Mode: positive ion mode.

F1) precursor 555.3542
167.0802 2.5 | 169.0456 5.7 <C6H10NaO4+> | 172.0685 3.2 | 186.0538 2.9 | 187.0543 7.0 | 211.1303 45.5 | 239.1618 14.6 | 255.1311 3.4 | 313.1109 2.9 | 314.0835 2.9 | 357.1891 35.5 | 358.1891 5.9 | 372.7228 2.7 | 385.2197 9.8 | 386.2238 5.0 | 409.2940 54.7 | 410.2997 12.7 | 411.3019 7.4 | 426.2117 2.8 | 437.2170 3.1 | 553.3314 4.4 | 555.3507 100.0 <C28H52NaO9+ (precursor)>
Interpretation: [M+Na]+ of C28H52O9; a weak lead is CCCCCCCCCC(CC(=O)O)OC(=O)CC(CCCCCCC)OC1OC(C)C(O)C(O)C1O or something close to it. Likely class: Fatty Acyls. Estimated probability 0.52. It comes off at 340 s.
Ranked candidates for C28H52O9 [M+Na]+: CCCCCCCCCC(CC(=O)O)OC(=O)CC(CCCCCCC)OC1OC(C)C(O)C(O)C1O (0.40) | CCCCCCCCCC(CC(=O)OC(CCCCCCC)CC(=O)O)OC1OC(C)C(O)C(O)C1O (0.15) | not listed (0.45)

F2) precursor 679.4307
85.0275 9.6 <C4H5O2+> | 97.0957 6.1 | 111.0463 7.9 | 129.0568 9.7 | 135.1158 19.0 <C10H15+> | 147.0644 14.4 <C6H11O4+> | 153.0533 13.7 <C8H9O3+> | 153.1286 77.5 <C10H17O+> | 163.1471 44.7 <C12H19+> | 164.1500 8.1 | 171.0628 6.9 | 171.1369 67.4 <C10H19O2+> | 181.1595 90.4 <C12H21O+> | 182.1613 19.1 | 199.1689 100.0 <C12H23O2+> | 200.1727 8.7 | 201.0764 15.6 <C9H13O5+> | 217.1837 8.1 | 239.0924 18.2 <C12H15O5+> | 257.1018 13.6 <C12H17O6+> | 275.1176 9.8 | 293.1229 13.3 <C12H21O8+>
Interpretation: [M+H]+ of C34H62O13; a weak lead is CCCCCCCCCC(CC(=O)OC(CCCCCCC)CC(=O)O)OC1OC(C)C(O)C(O)C1OC1OC(C)C(O)C(O)C1O or something close to it. Estimated probability 0.52. It comes off at 324 s.
Ranked candidates for C34H62O13 [M+H]+: CCCCCCCCCC(CC(=O)OC(CCCCCCC)CC(=O)O)OC1OC(C)C(O)C(O)C1OC1OC(C)C(O)C(O)C1O (0.18) | CCCCCCCCCC(CC(=O)O)OC(=O)CC(CCCCCCC)OC1OC(C)C(O)C(O)C1OC1OC(C)C(O)C(O)C1O (0.14) | not listed (0.68)

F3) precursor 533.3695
69.0713 3.0 | 95.0816 6.4 | 97.1013 3.2 | 107.0855 4.9 <C8H11+> | 111.0845 6.6 | 121.1011 4.8 <C9H13+> | 125.0970 5.2 <C8H13O+> | 135.1171 31.8 <C10H15+> | 136.1242 3.1 | 139.1188 4.7 | 143.1044 3.2 | 153.1274 84.3 <C10H17O+> | 154.1310 13.3 | 157.1316 3.1 | 163.1486 66.4 <C12H19+> | 164.1494 9.3 | 171.1372 38.2 <C10H19O2+> | 181.1581 100.0 <C12H21O+> | 182.1630 9.8 | 189.1422 3.0 | 199.1687 41.6 <C12H23O2+> | 200.1716 6.0
Interpretation: [M+H]+ of C28H52O9; a weak lead is CCCCCCCCCC(CC(=O)OC(CCCCCCC)CC(=O)O)OC1OC(C)C(O)C(O)C1O or something close to it. Estimated probability 0.52. It comes off at 348 s.
Ranked candidates for C28H52O9 [M+H]+: CCCCCCCCCC(CC(=O)OC(CCCCCCC)CC(=O)O)OC1OC(C)C(O)C(O)C1O (0.26) | CCCCCCCCCC(CC(=O)O)OC(=O)CC(CCCCCCC)OC1OC(C)C(O)C(O)C1O (0.18) | not listed (0.56)

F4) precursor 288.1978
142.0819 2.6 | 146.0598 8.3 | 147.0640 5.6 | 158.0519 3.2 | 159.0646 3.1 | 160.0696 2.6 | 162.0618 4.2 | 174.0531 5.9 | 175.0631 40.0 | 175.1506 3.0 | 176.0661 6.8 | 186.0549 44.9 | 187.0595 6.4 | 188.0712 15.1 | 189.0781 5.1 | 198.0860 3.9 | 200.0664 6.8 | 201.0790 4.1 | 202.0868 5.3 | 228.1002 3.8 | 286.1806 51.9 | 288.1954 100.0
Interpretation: Ion formula C18H26NO2+; adduct and structure open. It comes off at 348 s.

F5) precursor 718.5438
97.1017 20.8 <C7H13+> | 153.1300 79.6 | 154.1339 14.6 | 171.1381 71.5 <C10H19O2+> | 189.1529 22.7 | 216.0569 15.8 | 219.2069 13.5 | 239.2398 41.5 | 265.2512 22.7 <C18H33O+> | 282.2812 29.6 <C18H36NO+> | 313.2704 22.3 <C19H37O3+> | 314.2639 13.8 | 341.2611 17.7 | 373.8677 16.5 | 423.4523 13.8 <C29H59O+> | 575.5046 28.5 <C37H67O4+> | 576.5205 23.5 | 577.5219 100.0 <C37H69O4+> | 578.5255 40.4 | 579.5261 23.5 | 616.9118 18.5 | 715.4275 13.5
Interpretation: Ion C39H77NO8P+, likely [M+H]+ of C39H76NO8P; structure open. Estimated probability 0.72. It comes off at 338 s.

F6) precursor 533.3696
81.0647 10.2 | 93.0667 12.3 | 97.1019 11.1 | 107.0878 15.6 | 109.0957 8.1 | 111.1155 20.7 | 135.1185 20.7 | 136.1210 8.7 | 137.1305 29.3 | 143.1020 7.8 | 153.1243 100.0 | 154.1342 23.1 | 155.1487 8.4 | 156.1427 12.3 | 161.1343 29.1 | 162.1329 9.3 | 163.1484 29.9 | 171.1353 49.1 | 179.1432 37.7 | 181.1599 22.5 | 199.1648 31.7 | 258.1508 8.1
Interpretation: Ion formula C28H53O9+; adduct and structure open. Some main peaks are unassigned, so the spectrum may be mixed. It comes off at 326 s.

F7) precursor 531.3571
79.0598 6.8 | 81.0690 9.6 <C6H9+> | 83.0883 9.6 | 84.0906 6.3 | 93.0711 10.7 <C7H9+> | 95.0806 16.9 | 97.0638 10.2 <C6H9O+> | 107.0874 8.6 <C8H11+> | 133.1005 8.8 <C10H13+> | 135.1162 29.2 <C10H15+> | 137.1302 12.4 | 141.0956 6.0 | 153.1258 100.0 <C10H17O+> | 154.1256 10.2 | 161.1321 34.2 <C12H17+> | 162.1358 7.8 | 163.1440 34.7 | 171.1368 46.9 <C10H19O2+> | 179.1425 15.7 <C12H19O+> | 181.1579 56.3 <C12H21O+> | 199.1736 17.0 | 434.2751 6.6
Interpretation: Ion formula probably C28H51O9+. A better scan would help confirm this. Estimated probability 0.85. It comes off at 336 s.
Ranked candidates for C28H50O9 [M+H]+: CCCCC=CCCCC(CC(=O)OC(CCCCCCC)CC(=O)O)OC1OC(C)C(O)C(O)C1O (0.25) | CCCCCCC=CCC(CC(=O)OC(CCCCCCC)CC(=O)O)OC1OC(C)C(O)C(O)C1O (0.22) | not listed (0.53)

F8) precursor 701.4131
169.0423 8.0 | 196.0704 2.8 | 203.0212 2.8 | 211.1304 13.2 | 239.1618 5.0 | 253.0489 2.8 | 275.1134 2.8 <C12H19O7+> | 281.1189 2.6 | 315.1048 57.5 | 316.1098 9.4 | 333.1158 7.6 | 357.1878 6.1 | 409.2917 67.1 | 410.2904 14.5 | 411.2936 3.9 | 476.9863 2.9 | 503.2474 28.9 | 504.2503 5.2 | 531.2765 5.9 | 555.3447 26.3 <C28H52NaO9+> | 609.0845 3.2 | 701.4124 100.0 <C34H62NaO13+ (precursor)>
Interpretation: [M+Na]+ of C34H62O13; a weak lead is CCCCCCCCCC(CC(=O)O)OC(=O)CC(CCCCCCC)OC1OC(C)C(O)C(O)C1OC1OC(C)C(O)C(O)C1O or something close to it. Likely class: Fatty Acyls. Estimated probability 0.52. It comes off at 323 s.
Ranked candidates for C34H62O13 [M+Na]+: CCCCCCCCCC(CC(=O)O)OC(=O)CC(CCCCCCC)OC1OC(C)C(O)C(O)C1OC1OC(C)C(O)C(O)C1O (0.38) | not listed (0.62)

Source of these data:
Species: Pseudomonas aeruginosa
MS platform: microTOF LC
Preparation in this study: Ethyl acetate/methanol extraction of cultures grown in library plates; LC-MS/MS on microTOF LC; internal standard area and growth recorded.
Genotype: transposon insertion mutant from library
Extract: ethyl acetate/methanol
Strain: PA14
Data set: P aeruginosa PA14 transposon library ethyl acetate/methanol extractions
